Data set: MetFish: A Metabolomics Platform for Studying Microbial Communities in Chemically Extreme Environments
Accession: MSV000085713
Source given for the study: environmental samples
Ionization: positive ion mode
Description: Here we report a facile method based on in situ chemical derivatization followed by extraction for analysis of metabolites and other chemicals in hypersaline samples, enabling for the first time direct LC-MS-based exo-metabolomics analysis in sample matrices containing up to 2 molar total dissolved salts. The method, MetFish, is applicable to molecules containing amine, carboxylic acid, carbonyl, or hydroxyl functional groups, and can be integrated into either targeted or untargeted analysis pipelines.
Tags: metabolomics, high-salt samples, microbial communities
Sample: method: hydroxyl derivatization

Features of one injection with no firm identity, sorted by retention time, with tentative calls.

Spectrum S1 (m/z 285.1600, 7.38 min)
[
188.0715	21
255.1132	72 (C15H15N2O2+ (C2H6 lost))
269.1290	44 (C16H17N2O2+ (CH4 lost))
270.1028	60
270.1369	999
271.1401	112
285.1603	966 (C17H21N2O2+ (precursor))
]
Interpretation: C17H21N2O2+; most likely C17H20N2O2 as [M+H]+. No structure assigned.

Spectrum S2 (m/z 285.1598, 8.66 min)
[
57.0708	41 (C4H9+)
63.0005	22
71.0864	33
88.0222	22
123.0810	21
160.9766	24
188.0710	29
225.0042	25
255.1131	72 (C15H15N2O2+ (C2H6 lost))
268.9790	22
269.1284	38
270.1016	104
270.1368	955
271.1400	103
285.1602	999 (C17H21N2O2+ (precursor))
]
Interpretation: Ion formula probably C17H21N2O2+.

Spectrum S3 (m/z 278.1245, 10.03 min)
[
57.0707	384 (C4H9+)
59.9911	135 (CH2NS+)
116.0534	842 (C5H10NS+)
129.0185	27
133.0500	39
149.0237	961
157.0499	218
158.0530	31
172.1158	809 (C9H18NS+)
173.1195	45
185.1077	21
235.1698	24
260.1143	226 (C12H22NOS2+ (H2O lost))
261.1171	23
278.1248	999 (C12H24NO2S2+ (precursor))
]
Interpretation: C12H24NO2S2+; most likely C12H23NO2S2 as [M+H]+. No structure assigned. Likely class: Carboxylic acids and derivatives.
Possible structures for C12H23NO2S2 [M+H]+ (probability): CCCCN(CCCC)C(=S)SCCC(=O)O (in silico) 17% | not listed 83%

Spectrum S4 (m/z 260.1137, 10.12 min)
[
57.0708	379 (C4H9+)
59.9911	208 (CH2NS+)
71.0500	43 (C4H7O+)
116.0534	999 (C5H10NS+)
117.0566	25
123.0810	27
172.1159	650 (C9H18NS+ (C3H4OS lost))
173.1189	41
188.0206	25
204.0662	220
205.0696	21
225.0437	62
227.0232	21
232.0973	539
233.1006	46
260.1147	567 (C12H22NOS2+ (precursor))
]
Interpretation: Ion formula probably C12H22NOS2+. This ion alone may not settle the call.

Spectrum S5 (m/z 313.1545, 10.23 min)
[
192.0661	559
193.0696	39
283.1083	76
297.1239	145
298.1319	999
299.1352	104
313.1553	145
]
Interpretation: Ranked ion formulas (unconfirmed): C18H21N2O3+ 0.88. Top candidate: [M+H]+ of C18H20N2O3. Assuming C18H21N2O3+: fragment formulas: 297.1239 C17H17N2O3+, 283.1083 C16H15N2O3+, 192.0661 C10H10NO3+.

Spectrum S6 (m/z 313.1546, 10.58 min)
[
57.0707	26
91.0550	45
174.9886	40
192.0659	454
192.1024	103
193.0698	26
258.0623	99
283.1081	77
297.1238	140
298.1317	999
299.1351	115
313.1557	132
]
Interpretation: Ranked ion formulas (unconfirmed): C18H21N2O3+ 0.79. Top candidate: [M+H]+ of C18H20N2O3. Assuming C18H21N2O3+: peaks explained: 297.1238 C17H17N2O3+, 283.1081 C16H15N2O3+, 192.1024 C11H14NO2+, 192.0659 C10H10NO3+, 91.0550 C7H7+.

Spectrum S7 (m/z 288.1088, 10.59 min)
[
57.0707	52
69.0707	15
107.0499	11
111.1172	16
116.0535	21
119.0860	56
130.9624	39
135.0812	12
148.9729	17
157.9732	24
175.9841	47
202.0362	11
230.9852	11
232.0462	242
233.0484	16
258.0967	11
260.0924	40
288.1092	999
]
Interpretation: Ranked ion formulas (unconfirmed): C13H22NO2S2+ 0.46; C12H18NO7+ 0.12. Mass differences fit C4H8 to 232.0462. Fragments with one fitting formula: 111.1172 C8H15+, 69.0707 C5H9+, 57.0707 C4H9+.

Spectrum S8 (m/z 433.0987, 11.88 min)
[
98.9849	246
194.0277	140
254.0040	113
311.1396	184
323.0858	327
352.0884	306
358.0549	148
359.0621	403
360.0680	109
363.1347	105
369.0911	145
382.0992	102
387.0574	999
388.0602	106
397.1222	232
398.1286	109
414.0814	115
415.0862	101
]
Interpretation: Ranked ion formulas (unconfirmed): C21H22ClN2O4S+ 0.09. Mass differences fit HCl to 397.1222, C2H6O to 387.0574.

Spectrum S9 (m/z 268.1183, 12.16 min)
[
134.0603	64 (C8H8NO+)
148.0759	72 (C9H10NO+)
151.0631	86
160.0759	21
165.0788	23
166.0867	701 (C9H12NO2+)
167.0905	36
171.1046	115
172.0760	173 (C11H10NO+ (C2H8O4 lost))
174.0922	34 (C11H12NO+ (C2H6O4 lost))
187.0996	517
188.1033	38
203.0944	81 (C9H15O5+ (C4H3N lost))
222.1127	63 (C12H16NO3+ (CH2O2 lost))
250.1078	569 (C13H16NO4+ (H2O lost))
251.1114	41
254.1054	57 (C12H16NO5+ (CH2 lost))
268.1186	999 (C13H18NO5+ (precursor))
]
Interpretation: Ion formula probably C13H18NO5+.

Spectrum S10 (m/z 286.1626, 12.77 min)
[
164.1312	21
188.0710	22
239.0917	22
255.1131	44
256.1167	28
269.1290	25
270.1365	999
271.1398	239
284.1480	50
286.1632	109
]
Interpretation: Ion formula probably C17H21N2O2+. The selected precursor is its M+1 isotope peak.

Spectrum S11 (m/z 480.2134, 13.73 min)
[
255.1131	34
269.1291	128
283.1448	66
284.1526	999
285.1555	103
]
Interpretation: Ranked ion formulas (unconfirmed): C24H35NO7P+ 0.09.

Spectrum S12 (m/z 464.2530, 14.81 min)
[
69.0707	52 (C5H9+)
73.0655	54 (C4H9O+)
85.1020	394 (C6H13+)
89.0604	999 (C4H9O2+)
117.0916	39
129.1278	96 (C8H17O+)
133.0864	498 (C6H13O3+)
173.1543	125 (C10H21O2+)
177.1126	144 (C8H17O4+)
217.1799	31
283.1445	33
283.1753	63
298.1313	31
298.1676	103
367.2696	79 (C18H39O7+ (H3NO3S lost))
]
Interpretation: [M+NH4]+ of C18H38O10S; a weak lead is CCCCCCOCCOCCOCCOCCOCCOCCOS(=O)(=O)O or something close to it. Likely class: Organic sulfuric acids and derivatives.
Possible structures for C18H38O10S [M+NH4]+ (probability): CCCCCCOCCOCCOCCOCCOCCOCCOS(=O)(=O)O 39% | not listed 61%

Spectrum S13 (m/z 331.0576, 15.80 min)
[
121.0892	138
136.0220	51 (C7H6NS+)
164.0711	109 (C9H10NO2+)
165.0789	999
166.0827	57
254.0878	36
287.0678	77 (C15H15N2S2+ (CO2 lost))
313.0472	75 (C16H13N2OS2+ (H2O lost))
331.0580	186 (C16H15N2O2S2+ (precursor))
]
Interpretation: Ion formula probably C16H15N2O2S2+.

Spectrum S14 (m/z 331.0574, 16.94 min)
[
121.0891	120
136.0220	50 (C7H6NS+)
164.0711	110 (C9H10NO2+)
165.0789	999
166.0834	54
254.0876	37
287.0677	67 (C15H15N2S2+ (CO2 lost))
313.0475	69 (C16H13N2OS2+ (H2O lost))
331.0579	162 (C16H15N2O2S2+ (precursor))
]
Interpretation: Ion formula probably C16H15N2O2S2+.

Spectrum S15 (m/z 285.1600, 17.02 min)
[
88.0234	29
255.1131	47 (C15H15N2O2+ (C2H6 lost))
269.1288	29
270.1031	36
270.1368	999
271.1400	121
285.1602	601 (C17H21N2O2+ (precursor))
]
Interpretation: C17H21N2O2+; most likely C17H20N2O2 as [M+H]+. No structure assigned.

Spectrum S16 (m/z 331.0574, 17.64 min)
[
121.0891	141
136.0220	44 (C7H6NS+)
164.0711	118 (C9H10NO2+)
165.0789	999
166.0828	55
254.0877	27
287.0679	66 (C15H15N2S2+ (CO2 lost))
313.0468	60 (C16H13N2OS2+ (H2O lost))
331.0580	161 (C16H15N2O2S2+ (precursor))
]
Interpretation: Ion formula probably C16H15N2O2S2+.

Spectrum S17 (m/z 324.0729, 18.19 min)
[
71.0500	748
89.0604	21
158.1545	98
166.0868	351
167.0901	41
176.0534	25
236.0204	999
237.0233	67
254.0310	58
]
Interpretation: Ranked ion formulas (unconfirmed): C9H21NNaO6P2+ 0.11.

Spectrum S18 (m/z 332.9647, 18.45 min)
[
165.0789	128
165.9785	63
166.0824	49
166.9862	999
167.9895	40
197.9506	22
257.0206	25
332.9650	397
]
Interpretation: Possibly a dimer of the ion at 166.9862. Ranked ion formulas (unconfirmed): C10H6FN2O6S2+ 0.63. Top candidate: [M+H]+ of C10H5FN2O6S2.

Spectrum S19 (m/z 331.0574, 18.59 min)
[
121.0891	124
136.0218	54 (C7H6NS+)
164.0710	113 (C9H10NO2+)
165.0788	999
166.0825	44
254.0872	32
287.0676	67 (C15H15N2S2+ (CO2 lost))
313.0460	63 (C16H13N2OS2+ (H2O lost))
331.0576	171 (C16H15N2O2S2+ (precursor))
]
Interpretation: Ion formula probably C16H15N2O2S2+.

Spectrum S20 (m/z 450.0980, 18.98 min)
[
88.0223	861 (C3H6NS+)
109.0765	23
119.9941	126 (C3H6NS2+)
134.0605	38
148.0760	86 (C9H10NO+)
151.9661	506
164.0168	157 (C8H6NOS+)
178.0327	999 (C9H8NOS+)
178.0501	138 (C9H8NO3+)
179.0366	56
180.0484	39
191.0641	229 (C10H11N2S+)
269.1295	35
283.1447	27
284.1523	320
285.1549	28
311.0855	182 (C17H15N2O2S+)
329.0964	172 (C17H17N2O3S+)
]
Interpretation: Ion formula probably C20H24N3O3S3+.

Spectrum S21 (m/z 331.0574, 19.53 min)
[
121.0891	132
136.0220	49 (C7H6NS+)
164.0710	124 (C9H10NO2+)
165.0788	999
166.0824	53
254.0877	32
287.0675	73 (C15H15N2S2+ (CO2 lost))
313.0468	69 (C16H13N2OS2+ (H2O lost))
331.0580	167 (C16H15N2O2S2+ (precursor))
]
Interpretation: Ion formula probably C16H15N2O2S2+.

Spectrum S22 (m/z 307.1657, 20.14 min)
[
57.0708	999 (C4H9+)
58.0741	28
71.0864	70 (C5H11+)
88.0223	26
89.0605	182
133.0865	36
223.1084	101 (C11H15N2O3+ (C5H8O lost))
307.1641	76 (C16H23N2O4+ (precursor))
]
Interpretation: Ion formula probably C16H23N2O4+.

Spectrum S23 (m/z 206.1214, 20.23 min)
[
53.0396	24
55.0552	999 (C4H7+)
56.0586	26
57.0708	75 (C4H9+)
72.0453	36
72.0816	107 (C4H10N+)
76.0224	112 (C2H6NS+)
86.0972	66 (C5H12N+)
89.0427	866 (C4H9S+)
90.0461	24
118.0691	423 (C5H12NS+ (C4H8O2 lost))
128.1439	299 (C8H18N+ (CH2O2S lost))
132.0483	25
166.0868	141
177.9574	24
178.0867	45
188.1109	83 (C9H18NOS+ (H2O lost))
206.1209	323 (C9H20NO2S+ (precursor))
]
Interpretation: C9H20NO2S+; most likely C9H19NO2S as [M+H]+. No structure assigned.

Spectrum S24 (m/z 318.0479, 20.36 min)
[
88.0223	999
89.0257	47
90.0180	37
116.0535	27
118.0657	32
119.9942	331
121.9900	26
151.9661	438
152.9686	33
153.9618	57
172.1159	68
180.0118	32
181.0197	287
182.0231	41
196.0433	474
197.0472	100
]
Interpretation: Ranked ion formulas (unconfirmed): C8H16NO10S+ 0.19.

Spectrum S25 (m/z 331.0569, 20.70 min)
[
98.9850	29
119.9942	31
121.0892	141
136.0221	48 (C7H6NS+)
164.0711	120 (C9H10NO2+)
165.0789	999
166.0831	60
178.0329	21
254.0878	33
287.0679	73 (C15H15N2S2+ (CO2 lost))
313.0469	66 (C16H13N2OS2+ (H2O lost))
331.0578	171 (C16H15N2O2S2+ (precursor))
]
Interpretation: Ion formula probably C16H15N2O2S2+.
